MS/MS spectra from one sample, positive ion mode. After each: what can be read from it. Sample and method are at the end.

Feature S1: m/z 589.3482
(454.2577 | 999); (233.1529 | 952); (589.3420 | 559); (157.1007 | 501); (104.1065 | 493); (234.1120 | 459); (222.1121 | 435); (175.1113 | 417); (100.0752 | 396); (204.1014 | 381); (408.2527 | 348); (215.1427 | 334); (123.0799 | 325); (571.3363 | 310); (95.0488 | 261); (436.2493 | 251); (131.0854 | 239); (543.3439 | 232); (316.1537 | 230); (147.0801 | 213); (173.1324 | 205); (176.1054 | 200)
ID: Neutral losses: H2O to 571.3363, CH2O2 to 543.3439. Ranked ion formulas (unconfirmed): C32H49N2O8+ (96% of fragment height). The first would be C32H48N2O8 as [M+H]+. Under C32H49N2O8+: peaks explained: 571.3363 C32H47N2O7+, 543.3439 C31H47N2O6+, 454.2577 C27H36NO5+, 408.2527 C26H34NO3+, 316.1537 C18H22NO4+, 234.1120 C13H16NO3+, 233.1529 C15H21O2+, 222.1121 C12H16NO3+, 215.1427 C15H19O+, 204.1014 C12H14NO2+, 175.1113 C12H15O+, 173.1324 C13H17+, 157.1007 C12H13+, 147.0801 C10H11O+, 131.0854 C10H11+, 123.0799 C8H11O+, 104.1065 C5H14NO+, 100.0752 C5H10NO+, 95.0488 C6H7O+. Retention 818 s.

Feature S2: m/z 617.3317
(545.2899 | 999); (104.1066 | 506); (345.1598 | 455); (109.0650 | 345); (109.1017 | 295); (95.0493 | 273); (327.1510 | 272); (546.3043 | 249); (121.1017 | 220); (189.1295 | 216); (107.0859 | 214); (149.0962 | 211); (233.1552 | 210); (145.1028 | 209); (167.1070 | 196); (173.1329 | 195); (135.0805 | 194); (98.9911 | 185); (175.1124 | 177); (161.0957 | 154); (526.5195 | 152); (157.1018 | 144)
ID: Tentative composition C34H49O10+. Confidence 0.63. Retention 833 s.
Fragment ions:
95.0493 = C6H7O+
107.0859 = C8H11+
109.0650 = C7H9O+
109.1017 = C8H13+
121.1017 = C9H13+
135.0805 = C9H11O+
149.0962 = C10H13O+
157.1018 = C12H13+
161.0957 = C11H13O+
167.1070 = C10H15O2+
173.1329 = C13H17+
175.1124 = C12H15O+
545.2899 = C34H41O6+ loss of H8O4

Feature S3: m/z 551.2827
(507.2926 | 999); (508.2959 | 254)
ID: Ion C27H44NaO10+, likely [M+Na]+ of C27H44O10; structure open. Confidence 0.72. Retention 833 s.
Fragment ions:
507.2926 = C26H44NaO8+ loss of CO2

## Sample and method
Source: Ostreopsis
Instrument: LTQ Orbitrap Elite
Material: culture supernatant
Method: high m/z range
Extract: PPL solid phase extraction at pH 8
Data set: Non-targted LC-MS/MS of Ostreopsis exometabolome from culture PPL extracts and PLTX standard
Tags: Ostreopsis, DOM, exometabolome
